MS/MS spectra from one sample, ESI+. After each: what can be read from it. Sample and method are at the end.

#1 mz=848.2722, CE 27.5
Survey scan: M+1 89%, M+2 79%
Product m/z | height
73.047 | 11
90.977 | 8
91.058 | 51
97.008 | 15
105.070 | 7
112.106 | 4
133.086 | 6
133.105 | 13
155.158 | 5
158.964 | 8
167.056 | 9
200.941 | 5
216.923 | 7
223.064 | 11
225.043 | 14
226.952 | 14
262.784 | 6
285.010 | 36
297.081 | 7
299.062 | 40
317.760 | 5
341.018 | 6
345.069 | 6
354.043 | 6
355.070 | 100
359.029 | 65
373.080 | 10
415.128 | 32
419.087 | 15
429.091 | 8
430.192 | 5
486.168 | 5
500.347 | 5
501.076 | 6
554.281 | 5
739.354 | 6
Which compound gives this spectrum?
Likely siloxane background ion. RT 708 s.

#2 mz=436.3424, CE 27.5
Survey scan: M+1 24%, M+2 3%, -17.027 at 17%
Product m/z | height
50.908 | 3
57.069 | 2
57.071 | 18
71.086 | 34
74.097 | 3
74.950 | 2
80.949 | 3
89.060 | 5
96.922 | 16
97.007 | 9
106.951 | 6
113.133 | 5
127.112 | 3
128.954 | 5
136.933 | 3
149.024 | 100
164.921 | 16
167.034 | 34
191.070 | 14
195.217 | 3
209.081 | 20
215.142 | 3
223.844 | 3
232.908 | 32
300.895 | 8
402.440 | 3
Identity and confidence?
[M+NH4]+ of C26H42O4; a weak lead is Diisononyl phthalate, CC(C)CCCCCCOC(=O)c1ccccc1C(=O)OCCCCCCC(C)C or something close to it. Likely class: Benzene and substituted derivatives. RT 709 s.
Possible structures for C26H42O4 [M+NH4]+ (probability): Diisononyl phthalate, CC(C)CCCCCCOC(=O)c1ccccc1C(=O)OCCCCCCC(C)C: 0.26; 3-O-pentadecyl 1-O-propyl benzene-1,3-dicarboxylate, CCCCCCCCCCCCCCCOC(=O)c1cccc(C(=O)OCCC)c1: 0.03; Dinonyl phthalate, CCCCCCCCCOC(=O)c1ccccc1C(=O)OCCCCCCCCC: 0.03; Octyl decyl phthalate, CCCCCCCCCCOC(=O)c1ccccc1C(=O)OCCCCCCCC: 0.03; something else: 0.65
Annotated peaks: 57.071 C4H9+; 71.086 C5H11+; 113.133 C8H17+; 149.024 C8H5O3+; 167.034 C8H7O4+; 191.070 C11H11O3+; 209.081 C11H13O4+

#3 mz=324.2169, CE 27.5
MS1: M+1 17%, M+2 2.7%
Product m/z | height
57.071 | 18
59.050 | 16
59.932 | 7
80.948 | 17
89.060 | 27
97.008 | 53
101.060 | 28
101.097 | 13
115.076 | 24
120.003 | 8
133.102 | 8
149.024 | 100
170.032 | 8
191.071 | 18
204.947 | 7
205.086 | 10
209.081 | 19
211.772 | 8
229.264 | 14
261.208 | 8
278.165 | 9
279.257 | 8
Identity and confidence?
C18H30NO4+; most likely C18H26O4 as [M+NH4]+. No structure assigned. Likely class: Benzene and substituted derivatives. RT 709 s.
Possible structures for C18H26O4 [M+NH4]+ (probability): 2-O-heptyl 1-O-propyl benzene-1,2-dicarboxylate, CCCCCCCOC(=O)c1ccccc1C(=O)OCCC: 0.16; CCCOC(=O)c1ccccc1C(=O)OC(C(C)C)C(C)C: 0.06; 4-O-heptyl 1-O-propyl benzene-1,4-dicarboxylate, CCCCCCCOC(=O)c1ccc(C(=O)OCCC)cc1: 0.05; 3-O-heptyl 1-O-propyl benzene-1,3-dicarboxylate, CCCCCCCOC(=O)c1cccc(C(=O)OCCC)c1: 0.03; something else: 0.70
Annotated peaks: 57.071 C4H9+; 59.050 C3H7O+; 101.060 C5H9O2+; 101.097 C6H13O+; 115.076 C6H11O2+; 133.102 C10H13+; 149.024 C8H5O3+

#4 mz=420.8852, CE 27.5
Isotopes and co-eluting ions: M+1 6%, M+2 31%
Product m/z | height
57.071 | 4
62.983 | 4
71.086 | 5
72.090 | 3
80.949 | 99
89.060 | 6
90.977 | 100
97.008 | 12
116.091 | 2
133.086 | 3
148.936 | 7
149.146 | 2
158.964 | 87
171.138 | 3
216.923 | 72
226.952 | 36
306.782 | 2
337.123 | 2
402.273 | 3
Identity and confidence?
Likely inorganic or metal-containing ion. RT 709 s.

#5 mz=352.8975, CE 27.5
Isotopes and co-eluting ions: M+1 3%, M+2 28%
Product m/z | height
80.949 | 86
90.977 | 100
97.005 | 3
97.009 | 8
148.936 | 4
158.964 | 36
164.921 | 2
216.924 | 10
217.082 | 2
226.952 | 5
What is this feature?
Likely inorganic or metal-containing ion. RT 710 s.

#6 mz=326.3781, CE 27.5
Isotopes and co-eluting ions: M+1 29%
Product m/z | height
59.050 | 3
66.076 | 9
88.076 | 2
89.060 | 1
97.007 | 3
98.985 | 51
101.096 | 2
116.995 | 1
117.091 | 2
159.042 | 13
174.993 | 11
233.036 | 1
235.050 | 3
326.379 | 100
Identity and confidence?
Ion formula probably C22H48N+. RT 711 s.

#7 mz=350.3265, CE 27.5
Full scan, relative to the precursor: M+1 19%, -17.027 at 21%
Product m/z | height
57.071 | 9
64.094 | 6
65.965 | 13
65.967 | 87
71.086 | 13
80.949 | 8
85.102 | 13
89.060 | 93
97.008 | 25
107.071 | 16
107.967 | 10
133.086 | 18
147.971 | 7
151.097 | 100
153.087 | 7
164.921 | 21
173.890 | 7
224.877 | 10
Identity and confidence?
[M+NH4]+ of C19H40O4; a weak lead is 2-[2-(2-tridecoxyethoxy)ethoxy]ethanol, CCCCCCCCCCCCCOCCOCCOCCO or something close to it. RT 711 s.
Possible structures for C19H40O4 [M+NH4]+ (probability): 2-[2-(2-tridecoxyethoxy)ethoxy]ethanol, CCCCCCCCCCCCCOCCOCCOCCO: 0.59; something else: 0.41
Annotated peaks: 57.071 C4H9+; 71.086 C5H11+; 85.102 C6H13+; 107.071 C4H11O3+; 151.097 C6H15O4+

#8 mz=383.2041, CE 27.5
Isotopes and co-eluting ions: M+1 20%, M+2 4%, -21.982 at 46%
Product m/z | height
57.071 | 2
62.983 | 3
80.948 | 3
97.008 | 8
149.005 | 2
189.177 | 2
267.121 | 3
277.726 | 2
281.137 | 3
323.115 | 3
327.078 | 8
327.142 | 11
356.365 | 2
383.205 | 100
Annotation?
[M+Na]+ of C18H32O7, probably Tributyl citrate, CCCCOC(=O)CC(O)(CC(=O)OCCCC)C(=O)OCCCC. RT 711 s.

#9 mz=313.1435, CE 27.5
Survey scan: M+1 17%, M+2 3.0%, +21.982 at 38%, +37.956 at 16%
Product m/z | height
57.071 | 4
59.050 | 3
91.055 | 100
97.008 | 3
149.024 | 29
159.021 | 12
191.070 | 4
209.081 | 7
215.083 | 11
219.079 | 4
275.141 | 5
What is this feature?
Likely Benzyl butyl phthalate, CCCCOC(=O)c1ccccc1C(=O)OCc1ccccc1 or a close isomer (C19H20O4, [M+H]+). Likely class: Benzene and substituted derivatives. RT 711 s.
Possible structures for C19H20O4 [M+H]+ (probability): Benzyl butyl phthalate, CCCCOC(=O)c1ccccc1C(=O)OCc1ccccc1: 0.83; something else: 0.17
Annotated peaks: 91.055 C7H7+; 149.024 C8H5O3+; 191.070 C11H11O3+; 209.081 C11H13O4+

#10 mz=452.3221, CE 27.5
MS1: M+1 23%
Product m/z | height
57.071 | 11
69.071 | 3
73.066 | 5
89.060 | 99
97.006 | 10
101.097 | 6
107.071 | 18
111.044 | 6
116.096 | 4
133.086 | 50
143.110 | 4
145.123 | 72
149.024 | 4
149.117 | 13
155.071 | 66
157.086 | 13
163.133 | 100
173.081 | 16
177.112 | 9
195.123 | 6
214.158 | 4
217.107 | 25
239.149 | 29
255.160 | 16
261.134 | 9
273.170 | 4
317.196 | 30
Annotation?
[M+NH4]+ of C22H42O8, probably Bis[2-(2-butoxyethoxy)ethyl] hexandioate, CCCCOCCOCCOC(=O)CCCCC(=O)OCCOCCOCCCC. RT 712 s.
Possible structures for C22H42O8 [M+NH4]+ (probability): Bis[2-(2-butoxyethoxy)ethyl] hexandioate, CCCCOCCOCCOC(=O)CCCCC(=O)OCCOCCOCCCC: 0.72; something else: 0.28
Annotated peaks: 57.071 C4H9+; 73.066 C4H9O+; 89.060 C4H9O2+; 101.097 C6H13O+; 107.071 C4H11O3+; 111.044 C6H7O2+; 133.086 C6H13O3+; 145.123 C8H17O2+; 149.117 C7H17O3+; 155.071 C8H11O3+; 157.086 C8H13O3+; 163.133 C8H19O3+; 173.081 C8H13O4+; 177.112 C8H17O4+; 195.123 C8H19O5+; 217.107 C10H17O5+; 239.149 C10H23O6+

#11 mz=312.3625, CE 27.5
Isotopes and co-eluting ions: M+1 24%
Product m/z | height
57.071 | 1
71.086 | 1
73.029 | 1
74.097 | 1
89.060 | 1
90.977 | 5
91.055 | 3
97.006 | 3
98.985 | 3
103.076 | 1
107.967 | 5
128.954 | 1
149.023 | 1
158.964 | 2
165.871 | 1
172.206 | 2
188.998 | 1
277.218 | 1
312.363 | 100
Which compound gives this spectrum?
Ion formula probably C21H46N+. The call may need more than this one scan. RT 712 s.

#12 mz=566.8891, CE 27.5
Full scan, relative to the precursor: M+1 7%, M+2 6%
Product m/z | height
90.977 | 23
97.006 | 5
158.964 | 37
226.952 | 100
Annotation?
Likely inorganic or metal-containing ion. RT 712 s.

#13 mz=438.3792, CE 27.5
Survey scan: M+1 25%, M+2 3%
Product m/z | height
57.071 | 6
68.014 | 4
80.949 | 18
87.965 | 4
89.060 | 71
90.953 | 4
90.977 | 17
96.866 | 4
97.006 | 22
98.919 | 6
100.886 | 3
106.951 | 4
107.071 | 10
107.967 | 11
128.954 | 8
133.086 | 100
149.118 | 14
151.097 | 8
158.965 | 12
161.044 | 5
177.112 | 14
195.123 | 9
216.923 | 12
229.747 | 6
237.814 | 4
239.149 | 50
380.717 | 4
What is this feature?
C23H52NO6+; most likely C23H48O6 as [M+NH4]+. No structure assigned. Likely class: Organooxygen compounds. RT 712 s.
Possible structures for C23H48O6 [M+NH4]+ (probability): 2-[2-[2-[2-(2-tridecoxyethoxy)ethoxy]ethoxy]ethoxy]ethanol, CCCCCCCCCCCCCOCCOCCOCCOCCOCCO: 0.30; CCCCCCCCCCCC(C)OCCOCCOCCOCCOCCO (in silico): 0.07; something else: 0.63
Annotated peaks: 57.071 C4H9+; 107.071 C4H11O3+; 149.118 C7H17O3+; 151.097 C6H15O4+; 195.123 C8H19O5+; 239.149 C10H23O6+

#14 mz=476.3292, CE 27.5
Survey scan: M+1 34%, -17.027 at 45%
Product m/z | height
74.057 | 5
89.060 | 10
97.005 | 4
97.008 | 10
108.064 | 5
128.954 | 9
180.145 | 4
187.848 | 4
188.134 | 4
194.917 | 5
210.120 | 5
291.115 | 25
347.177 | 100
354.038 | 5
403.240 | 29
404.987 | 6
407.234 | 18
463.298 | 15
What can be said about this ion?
[M+NH4]+ of C28H43O3P; best candidate, uncertain: bis(2,4-ditert-butylphenyl) hydrogen phosphite, CC(C)(C)c1ccc(OP(O)Oc2ccc(C(C)(C)C)cc2C(C)(C)C)c(C(C)(C)C)c1. Likely class: Benzene and substituted derivatives. RT 713 s.
Possible structures for C28H43O3P [M+NH4]+ (probability): bis(2,4-ditert-butylphenyl) hydrogen phosphite, CC(C)(C)c1ccc(OP(O)Oc2ccc(C(C)(C)C)cc2C(C)(C)C)c(C(C)(C)C)c1: 0.54; something else: 0.46
Annotated peaks: 97.005 CH6O3P+; 291.115 C16H20O3P+; 347.177 C20H28O3P+; 403.240 C24H36O3P+ (loss of C4H11N)

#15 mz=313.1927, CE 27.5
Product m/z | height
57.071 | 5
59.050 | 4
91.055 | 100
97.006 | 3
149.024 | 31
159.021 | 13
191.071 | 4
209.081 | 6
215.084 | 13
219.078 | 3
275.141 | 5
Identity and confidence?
Fragments with one fitting formula: 91.055 C7H7+. Possible markers: 91.055 (benzyl or tropylium). Ranked ion formulas (unconfirmed): C17H30O3P+ 0.18. The spectrum may be mixed. RT 713 s.

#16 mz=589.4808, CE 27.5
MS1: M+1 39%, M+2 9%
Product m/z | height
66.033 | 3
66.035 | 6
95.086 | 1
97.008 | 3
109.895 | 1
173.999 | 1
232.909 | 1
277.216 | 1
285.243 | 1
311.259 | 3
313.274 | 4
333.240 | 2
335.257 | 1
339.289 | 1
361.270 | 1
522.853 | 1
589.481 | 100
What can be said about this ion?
Ion formula probably C35H66NaO5+. RT 714 s.

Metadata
Source: Homo sapiens
MS platform: Thermo Q Exactive Orbitrap
Treatment: adipogenic differentiation cocktail
Strain: TERT-hWA
Method: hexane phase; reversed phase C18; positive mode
Time: day 19
Material: Adipocyte spheroids
Extract: hexane phase
Data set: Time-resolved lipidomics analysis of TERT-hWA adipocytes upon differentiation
